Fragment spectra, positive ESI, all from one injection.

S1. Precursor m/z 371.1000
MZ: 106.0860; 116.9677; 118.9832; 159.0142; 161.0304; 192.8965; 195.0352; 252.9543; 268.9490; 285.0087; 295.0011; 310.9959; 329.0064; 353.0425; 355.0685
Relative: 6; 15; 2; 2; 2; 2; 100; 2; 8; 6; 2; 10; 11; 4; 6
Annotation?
Reads as siloxane background ion. This scan alone may not settle the call. Estimated probability 0.93. Elutes at 17.8 min.

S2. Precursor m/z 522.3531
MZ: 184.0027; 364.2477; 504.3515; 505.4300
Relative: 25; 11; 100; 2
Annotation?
Tentative composition C26H53NO7P+. This scan alone may not settle the call. Much of the strong signal is not assigned to this ion. Elutes at 17.9 min.

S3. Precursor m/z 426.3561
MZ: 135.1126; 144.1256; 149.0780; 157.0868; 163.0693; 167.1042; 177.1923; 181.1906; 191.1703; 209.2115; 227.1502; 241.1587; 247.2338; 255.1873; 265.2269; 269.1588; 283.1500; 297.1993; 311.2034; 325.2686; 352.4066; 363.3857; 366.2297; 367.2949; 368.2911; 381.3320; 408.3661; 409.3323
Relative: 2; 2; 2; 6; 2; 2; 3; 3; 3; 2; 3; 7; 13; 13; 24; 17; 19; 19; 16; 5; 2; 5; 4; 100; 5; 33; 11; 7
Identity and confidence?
Tentative composition C25H48NO4+. This scan alone may not settle the call. Much of the strong signal is not assigned to this ion. Elutes at 18.2 min.

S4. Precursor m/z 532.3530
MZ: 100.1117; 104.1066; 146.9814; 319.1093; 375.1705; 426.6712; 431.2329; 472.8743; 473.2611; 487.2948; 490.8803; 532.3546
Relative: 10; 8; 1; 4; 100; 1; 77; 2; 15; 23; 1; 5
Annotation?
Neutral losses: C2H7N to 487.2948. Fragments with one fitting formula: 104.1066 C5H14NO+, 100.1117 C6H14N+. Tentative formulas, best first: C31H51NO4P+, score 0.26. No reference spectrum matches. Elutes at 18.4 min.

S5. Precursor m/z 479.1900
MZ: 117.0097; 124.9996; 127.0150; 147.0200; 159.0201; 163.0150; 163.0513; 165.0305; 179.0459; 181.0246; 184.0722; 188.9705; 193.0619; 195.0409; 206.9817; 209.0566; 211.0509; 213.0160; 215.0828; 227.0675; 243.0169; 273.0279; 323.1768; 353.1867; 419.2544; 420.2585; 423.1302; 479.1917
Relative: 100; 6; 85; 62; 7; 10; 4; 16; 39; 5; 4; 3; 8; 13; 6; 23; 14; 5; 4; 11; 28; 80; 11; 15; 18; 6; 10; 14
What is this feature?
Likely calcium adduct ion: CaC18H35N2O10+. Estimated probability 0.51. Elutes at 18.4 min.

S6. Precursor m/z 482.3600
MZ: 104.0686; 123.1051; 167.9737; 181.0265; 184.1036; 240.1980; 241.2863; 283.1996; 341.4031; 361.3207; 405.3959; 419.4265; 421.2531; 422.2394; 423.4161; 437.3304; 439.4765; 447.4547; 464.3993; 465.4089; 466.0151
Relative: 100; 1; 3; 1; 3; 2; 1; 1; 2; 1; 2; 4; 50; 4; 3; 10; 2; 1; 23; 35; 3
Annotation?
The ion is C24H53NO6P+. This scan alone may not settle the call. Elutes at 18.5 min.

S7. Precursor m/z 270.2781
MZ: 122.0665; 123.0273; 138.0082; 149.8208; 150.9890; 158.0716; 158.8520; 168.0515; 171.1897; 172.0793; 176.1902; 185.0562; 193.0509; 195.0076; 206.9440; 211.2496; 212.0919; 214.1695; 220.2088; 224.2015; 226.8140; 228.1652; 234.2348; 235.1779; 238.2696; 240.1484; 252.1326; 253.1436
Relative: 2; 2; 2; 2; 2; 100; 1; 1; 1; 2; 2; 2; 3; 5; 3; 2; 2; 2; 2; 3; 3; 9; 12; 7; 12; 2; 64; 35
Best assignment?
Tentative composition C17H36NO+. This scan alone may not settle the call. Much of the strong signal is not assigned to this ion. Elutes at 18.5 min.

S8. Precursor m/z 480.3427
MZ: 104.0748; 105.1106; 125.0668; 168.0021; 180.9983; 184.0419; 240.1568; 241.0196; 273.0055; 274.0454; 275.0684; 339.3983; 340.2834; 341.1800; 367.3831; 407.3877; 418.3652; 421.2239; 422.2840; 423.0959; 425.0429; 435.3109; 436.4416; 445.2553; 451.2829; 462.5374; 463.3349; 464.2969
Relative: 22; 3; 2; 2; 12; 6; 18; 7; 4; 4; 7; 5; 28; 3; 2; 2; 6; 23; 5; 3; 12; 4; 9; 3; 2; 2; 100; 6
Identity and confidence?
The ion is C24H51NO6P+. This scan alone may not settle the call. Much of the strong signal is not assigned to this ion. Elutes at 18.5 min.

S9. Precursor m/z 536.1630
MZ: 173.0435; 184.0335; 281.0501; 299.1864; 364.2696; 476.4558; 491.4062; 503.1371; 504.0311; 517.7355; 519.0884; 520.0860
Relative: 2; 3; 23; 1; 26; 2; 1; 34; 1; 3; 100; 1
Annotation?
Reads as siloxane background ion. This scan alone may not settle the call. Estimated probability 0.93. Elutes at 18.5 min.

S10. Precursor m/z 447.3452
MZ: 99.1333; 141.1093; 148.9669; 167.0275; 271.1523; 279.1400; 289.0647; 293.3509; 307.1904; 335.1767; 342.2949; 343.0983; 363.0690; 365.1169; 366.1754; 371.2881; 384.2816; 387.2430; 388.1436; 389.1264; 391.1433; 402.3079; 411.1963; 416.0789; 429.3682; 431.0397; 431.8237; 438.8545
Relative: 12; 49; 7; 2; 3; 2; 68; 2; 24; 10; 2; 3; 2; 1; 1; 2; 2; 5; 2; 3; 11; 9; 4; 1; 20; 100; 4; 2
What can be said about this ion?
Tentative composition C28H47O4+. Much of the strong signal is not assigned to this ion. Elutes at 18.6 min.

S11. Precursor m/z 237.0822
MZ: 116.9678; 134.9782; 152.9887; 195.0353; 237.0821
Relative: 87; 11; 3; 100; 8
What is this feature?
Likely calcium adduct ion: CaC8H21O3S+. Estimated probability 0.93. Elutes at 18.8 min.

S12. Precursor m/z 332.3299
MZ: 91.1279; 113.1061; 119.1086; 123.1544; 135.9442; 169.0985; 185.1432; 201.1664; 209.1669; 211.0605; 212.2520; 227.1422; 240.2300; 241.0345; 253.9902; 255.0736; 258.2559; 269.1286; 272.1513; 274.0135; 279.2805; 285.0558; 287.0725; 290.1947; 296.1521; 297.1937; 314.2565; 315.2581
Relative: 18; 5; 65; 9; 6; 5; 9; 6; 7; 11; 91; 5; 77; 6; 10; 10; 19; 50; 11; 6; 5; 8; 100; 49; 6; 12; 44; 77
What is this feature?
The ion is C23H42N+. This scan alone may not settle the call. Much of the strong signal is not assigned to this ion. Elutes at 18.8 min.

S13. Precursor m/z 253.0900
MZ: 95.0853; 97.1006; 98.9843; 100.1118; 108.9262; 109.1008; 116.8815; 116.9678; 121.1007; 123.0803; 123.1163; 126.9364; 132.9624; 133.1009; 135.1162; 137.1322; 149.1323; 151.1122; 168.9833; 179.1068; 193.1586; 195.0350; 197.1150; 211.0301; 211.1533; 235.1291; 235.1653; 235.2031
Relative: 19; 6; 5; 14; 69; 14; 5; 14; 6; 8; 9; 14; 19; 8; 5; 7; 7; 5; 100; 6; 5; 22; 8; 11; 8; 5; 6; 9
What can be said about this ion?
Fragments with one fitting formula: 133.1009 C10H13+, 123.1163 C9H15+, 123.0803 C8H11O+, 109.1008 C8H13+, 95.0853 C7H11+. No formula scored well. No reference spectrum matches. Elutes at 18.8 min.

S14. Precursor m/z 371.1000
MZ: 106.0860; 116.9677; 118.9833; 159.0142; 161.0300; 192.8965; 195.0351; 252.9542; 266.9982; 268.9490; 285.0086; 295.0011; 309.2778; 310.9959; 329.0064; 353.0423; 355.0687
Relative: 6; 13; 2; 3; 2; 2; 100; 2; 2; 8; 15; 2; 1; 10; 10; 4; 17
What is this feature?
Reads as siloxane background ion. This scan alone may not settle the call. Estimated probability 0.93. Elutes at 18.9 min.

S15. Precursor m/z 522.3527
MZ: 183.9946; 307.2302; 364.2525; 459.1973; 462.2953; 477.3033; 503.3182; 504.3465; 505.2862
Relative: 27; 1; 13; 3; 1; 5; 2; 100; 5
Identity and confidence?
The ion is C26H53NO7P+. This scan alone may not settle the call. Elutes at 18.9 min.

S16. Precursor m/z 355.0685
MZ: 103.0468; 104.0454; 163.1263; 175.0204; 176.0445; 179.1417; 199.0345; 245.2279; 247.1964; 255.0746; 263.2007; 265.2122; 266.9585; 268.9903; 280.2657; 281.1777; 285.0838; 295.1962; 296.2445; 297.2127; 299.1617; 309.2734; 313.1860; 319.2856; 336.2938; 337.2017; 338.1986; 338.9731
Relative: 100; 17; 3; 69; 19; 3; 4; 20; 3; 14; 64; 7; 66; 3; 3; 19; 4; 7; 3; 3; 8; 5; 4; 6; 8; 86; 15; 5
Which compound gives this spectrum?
Reads as siloxane background ion. This scan alone may not settle the call. Estimated probability 0.93. Elutes at 18.9 min.

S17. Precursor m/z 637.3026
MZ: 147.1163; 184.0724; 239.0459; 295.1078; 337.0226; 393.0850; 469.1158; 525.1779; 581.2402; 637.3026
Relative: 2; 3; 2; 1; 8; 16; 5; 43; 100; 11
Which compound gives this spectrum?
Neutral losses: C4H8 to 581.2402. Tentative formulas, best first: C27H50NaO15+, score 0.40. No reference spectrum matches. Elutes at 19.2 min.

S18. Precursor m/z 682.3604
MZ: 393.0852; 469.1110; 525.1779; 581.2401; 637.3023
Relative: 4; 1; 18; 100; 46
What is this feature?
Neutral losses: C2H7N to 637.3023. Tentative formulas, best first: C31H56NO15+, score 0.77. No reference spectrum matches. Elutes at 19.2 min.

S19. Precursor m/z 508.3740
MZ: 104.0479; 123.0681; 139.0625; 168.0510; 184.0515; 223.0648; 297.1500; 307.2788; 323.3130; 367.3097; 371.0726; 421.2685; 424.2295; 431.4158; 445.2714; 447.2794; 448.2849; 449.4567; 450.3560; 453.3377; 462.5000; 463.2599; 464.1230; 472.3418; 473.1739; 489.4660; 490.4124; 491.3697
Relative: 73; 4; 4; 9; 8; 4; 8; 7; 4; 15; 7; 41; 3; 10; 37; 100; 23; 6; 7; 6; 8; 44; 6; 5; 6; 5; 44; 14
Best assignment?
Tentative composition C26H55NO6P+. Much of the strong signal is not assigned to this ion. Elutes at 19.3 min.

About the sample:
Organism: Mus musculus
MS platform: LTQ Orbitrap Velos
This injection: material: lung; time: 1 days; method: lipidomics LC-MS/MS positive mode, LTQ Orbitrap Velos
Dataset: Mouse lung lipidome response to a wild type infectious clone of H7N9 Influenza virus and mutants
